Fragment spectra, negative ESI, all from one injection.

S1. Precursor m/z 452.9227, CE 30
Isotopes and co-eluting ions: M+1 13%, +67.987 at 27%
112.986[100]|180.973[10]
Likely inorganic or metal-containing ion. Retention 10.4 min.

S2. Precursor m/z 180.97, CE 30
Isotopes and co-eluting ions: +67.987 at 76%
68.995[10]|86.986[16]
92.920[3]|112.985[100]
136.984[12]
Likely inorganic or metal-containing ion. Retention 10.5 min.

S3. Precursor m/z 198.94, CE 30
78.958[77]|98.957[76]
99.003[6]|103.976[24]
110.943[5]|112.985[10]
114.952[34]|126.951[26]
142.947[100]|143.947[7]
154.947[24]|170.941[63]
Likely inorganic or metal-containing ion. Retention 10.6 min.

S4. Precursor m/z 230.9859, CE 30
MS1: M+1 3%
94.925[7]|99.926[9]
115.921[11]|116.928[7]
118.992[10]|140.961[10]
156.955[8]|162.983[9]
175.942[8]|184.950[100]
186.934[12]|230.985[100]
Likely inorganic or metal-containing ion. Retention 10.4 min.

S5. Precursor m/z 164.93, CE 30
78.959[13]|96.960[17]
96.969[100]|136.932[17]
Likely inorganic or metal-containing ion. Retention 10.6 min.

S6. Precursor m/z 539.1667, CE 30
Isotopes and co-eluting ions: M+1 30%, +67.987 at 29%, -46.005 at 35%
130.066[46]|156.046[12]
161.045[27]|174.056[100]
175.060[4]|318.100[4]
Fragments with one fitting formula: 161.045 C6H9O5-, 130.066 C9H8N-. Commonly read as 161.045 (hexose fragment), though other structures fit. Formula: undetermined. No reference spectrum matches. Retention 10.6 min.

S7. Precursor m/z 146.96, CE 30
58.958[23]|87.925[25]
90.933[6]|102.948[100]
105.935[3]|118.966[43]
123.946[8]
Likely inorganic or metal-containing ion. The spectrum may be mixed. Retention 10.4 min.

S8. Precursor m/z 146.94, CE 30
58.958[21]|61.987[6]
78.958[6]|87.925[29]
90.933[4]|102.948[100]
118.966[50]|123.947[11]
Likely inorganic or metal-containing ion. Retention 10.5 min.

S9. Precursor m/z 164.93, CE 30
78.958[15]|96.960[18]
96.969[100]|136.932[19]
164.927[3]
Likely inorganic or metal-containing ion. Retention 10.4 min.

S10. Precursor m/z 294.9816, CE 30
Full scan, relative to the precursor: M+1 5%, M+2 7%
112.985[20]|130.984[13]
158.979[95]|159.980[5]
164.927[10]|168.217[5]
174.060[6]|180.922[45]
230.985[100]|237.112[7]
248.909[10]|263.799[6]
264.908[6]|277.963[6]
Likely inorganic or metal-containing ion. Retention 10.5 min.

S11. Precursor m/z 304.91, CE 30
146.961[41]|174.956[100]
Likely inorganic or metal-containing ion. Retention 10.4 min.

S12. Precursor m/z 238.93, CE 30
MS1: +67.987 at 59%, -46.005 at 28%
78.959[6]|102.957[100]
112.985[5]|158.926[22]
Likely inorganic or metal-containing ion. Retention 10.5 min.

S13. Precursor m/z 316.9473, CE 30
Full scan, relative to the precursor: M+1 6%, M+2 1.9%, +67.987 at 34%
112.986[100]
Likely inorganic or metal-containing ion. Retention 10.3 min.

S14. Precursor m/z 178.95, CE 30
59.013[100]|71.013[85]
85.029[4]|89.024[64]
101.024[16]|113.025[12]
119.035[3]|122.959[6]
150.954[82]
Formula: undetermined. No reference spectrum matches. The spectrum may be mixed. Retention 10.4 min.

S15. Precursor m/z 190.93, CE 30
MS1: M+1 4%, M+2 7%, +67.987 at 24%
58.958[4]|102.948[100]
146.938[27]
Likely inorganic or metal-containing ion. Retention 10.4 min.

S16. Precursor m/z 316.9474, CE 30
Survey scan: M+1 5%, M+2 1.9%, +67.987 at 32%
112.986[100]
Likely inorganic or metal-containing ion. Retention 10.5 min.

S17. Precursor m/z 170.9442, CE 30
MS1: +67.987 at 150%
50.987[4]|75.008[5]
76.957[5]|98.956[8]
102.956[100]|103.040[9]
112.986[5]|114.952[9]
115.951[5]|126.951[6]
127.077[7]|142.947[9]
Likely inorganic or metal-containing ion. Retention 10.4 min.

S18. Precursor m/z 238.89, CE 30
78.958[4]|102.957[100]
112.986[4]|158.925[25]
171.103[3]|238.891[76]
Likely inorganic or metal-containing ion. The spectrum may be mixed. Retention 10.6 min.

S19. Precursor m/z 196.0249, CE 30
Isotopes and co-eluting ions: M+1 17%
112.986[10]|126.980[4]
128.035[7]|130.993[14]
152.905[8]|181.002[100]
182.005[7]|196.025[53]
Formula: undetermined. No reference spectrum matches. Retention 10.6 min.

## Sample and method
Organism or sample type: Zea mays
MS platform: Thermo Q Exactive Orbitrap
This injection: treatment: control temperature (normal day / normal night); method: negative mode; material: Maize kernel; time: 16 days after pollination; chromatography: Reversed phase; ACE Excel 2 C18-PFP (100 x 2.1mm, 2um)
Data set: 2014 Biotron Experiment Metabolites
Accession: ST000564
